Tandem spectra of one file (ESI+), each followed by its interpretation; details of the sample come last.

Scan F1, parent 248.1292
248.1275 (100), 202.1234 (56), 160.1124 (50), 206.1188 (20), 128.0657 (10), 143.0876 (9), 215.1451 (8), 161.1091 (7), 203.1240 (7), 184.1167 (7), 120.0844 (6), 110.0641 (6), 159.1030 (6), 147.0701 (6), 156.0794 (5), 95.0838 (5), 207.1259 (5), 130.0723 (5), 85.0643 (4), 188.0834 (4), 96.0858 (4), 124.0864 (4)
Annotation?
C14H18NO3+; most likely C14H17NO3 as [M+H]+. No structure assigned. This scan alone may not settle the call. Elutes at 227 s.
Fragment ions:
m/z 248.1275 C14H18NO3+ (precursor)
m/z 202.1234 C13H16NO+ (CH2O2 lost)
m/z 160.1124 C11H14N+ (C3H4O3 lost)
m/z 85.0643 C5H9O+ (C9H9NO2 lost)

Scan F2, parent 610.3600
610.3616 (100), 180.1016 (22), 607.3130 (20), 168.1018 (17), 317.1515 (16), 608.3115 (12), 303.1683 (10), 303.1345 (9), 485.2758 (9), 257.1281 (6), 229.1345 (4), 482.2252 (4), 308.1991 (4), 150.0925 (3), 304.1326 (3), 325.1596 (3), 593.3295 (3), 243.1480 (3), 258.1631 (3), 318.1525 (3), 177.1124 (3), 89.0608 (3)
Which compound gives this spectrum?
Ion formula probably C33H48N5O6+. Elutes at 228 s.
Fragment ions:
m/z 610.3616 C33H48N5O6+ (precursor)
m/z 485.2758 C26H37N4O5+ (C7H11NO lost)
m/z 325.1596 C24H21O+
m/z 317.1515 C20H19N3O+•
m/z 304.1326 C20H18NO2+
m/z 303.1345 C16H19N2O4+
m/z 257.1281 C15H17N2O2+
m/z 243.1480 C13H17N5+•
m/z 229.1345 C14H17N2O+
m/z 180.1016 C10H14NO2+
m/z 168.1018 C9H14NO2+
m/z 150.0925 C9H12NO+
Structure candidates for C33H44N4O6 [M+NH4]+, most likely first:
Urobilinogen, CCC1=C(C)C(Cc2[nH]c(Cc3[nH]c(CC4NC(=O)C(C)=C4CC)c(C)c3CCC(=O)O)c(CCC(=O)O)c2C)NC1=O 43%
none of these 57%

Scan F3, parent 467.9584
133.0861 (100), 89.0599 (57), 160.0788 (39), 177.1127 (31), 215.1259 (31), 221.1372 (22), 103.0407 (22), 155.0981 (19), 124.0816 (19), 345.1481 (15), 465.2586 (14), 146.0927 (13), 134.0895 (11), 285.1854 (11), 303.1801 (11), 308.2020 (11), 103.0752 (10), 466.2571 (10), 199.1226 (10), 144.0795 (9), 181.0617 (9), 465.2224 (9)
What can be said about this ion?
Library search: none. No formula scored well. Small ions: 146.0927 C5H12N3O2+, 133.0861 C6H13O3+, 103.0752 C5H11O2+, 89.0599 C4H9O2+. Elutes at 223 s.

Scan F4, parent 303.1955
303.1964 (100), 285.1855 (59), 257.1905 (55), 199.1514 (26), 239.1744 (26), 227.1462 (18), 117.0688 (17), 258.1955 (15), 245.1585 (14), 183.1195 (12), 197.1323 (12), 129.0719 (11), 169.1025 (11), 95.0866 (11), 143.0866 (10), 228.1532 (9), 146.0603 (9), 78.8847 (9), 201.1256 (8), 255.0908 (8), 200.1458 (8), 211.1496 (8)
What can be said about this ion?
Ion formula C19H27O3+; adduct and structure open. Elutes at 225 s.

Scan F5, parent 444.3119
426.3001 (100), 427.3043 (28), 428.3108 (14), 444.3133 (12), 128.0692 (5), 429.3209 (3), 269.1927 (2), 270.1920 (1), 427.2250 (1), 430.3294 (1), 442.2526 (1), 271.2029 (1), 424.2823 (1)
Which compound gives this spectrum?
Ion formula probably C27H42NO4+. This scan alone may not settle the call. Elutes at 227 s.
Fragment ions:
m/z 444.3133 C27H42NO4+ (precursor)
m/z 426.3001 C27H40NO3+ (H2O lost)

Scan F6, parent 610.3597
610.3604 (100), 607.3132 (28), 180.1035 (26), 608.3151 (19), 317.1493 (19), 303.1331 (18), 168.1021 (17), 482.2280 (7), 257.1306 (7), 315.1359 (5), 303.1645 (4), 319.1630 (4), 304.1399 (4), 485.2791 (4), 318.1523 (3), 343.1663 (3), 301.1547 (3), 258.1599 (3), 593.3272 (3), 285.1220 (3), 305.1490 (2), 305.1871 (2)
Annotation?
Ion formula C33H48N5O6+; adduct and structure open. This scan alone may not settle the call. Elutes at 229 s.

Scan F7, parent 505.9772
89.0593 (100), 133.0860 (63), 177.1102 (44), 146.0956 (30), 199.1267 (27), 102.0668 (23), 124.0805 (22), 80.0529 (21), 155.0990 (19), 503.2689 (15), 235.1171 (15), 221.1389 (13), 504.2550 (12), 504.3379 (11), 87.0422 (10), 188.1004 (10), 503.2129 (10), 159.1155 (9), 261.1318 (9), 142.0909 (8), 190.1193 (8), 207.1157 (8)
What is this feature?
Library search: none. No formula scored well. Small ions: 133.0860 C6H13O3+, 89.0593 C4H9O2+. Elutes at 228 s.

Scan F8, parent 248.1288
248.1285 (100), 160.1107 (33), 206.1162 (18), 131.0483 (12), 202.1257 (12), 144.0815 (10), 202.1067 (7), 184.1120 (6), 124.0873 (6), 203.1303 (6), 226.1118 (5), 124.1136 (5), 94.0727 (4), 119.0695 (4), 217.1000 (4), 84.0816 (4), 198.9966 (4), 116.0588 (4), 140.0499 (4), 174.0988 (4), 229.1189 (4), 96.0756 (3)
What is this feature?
Ion formula C14H18NO3+; adduct and structure open. This scan alone may not settle the call. Elutes at 226 s.

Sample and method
Species: Homo sapiens
MS platform: maXis
Study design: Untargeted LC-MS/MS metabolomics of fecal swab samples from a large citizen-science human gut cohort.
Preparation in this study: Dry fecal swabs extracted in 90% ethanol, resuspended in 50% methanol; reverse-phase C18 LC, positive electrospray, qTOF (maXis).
Material: feces
Extract: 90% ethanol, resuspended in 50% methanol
Data set: AmericanGut3K dataset
Tags: Fecal
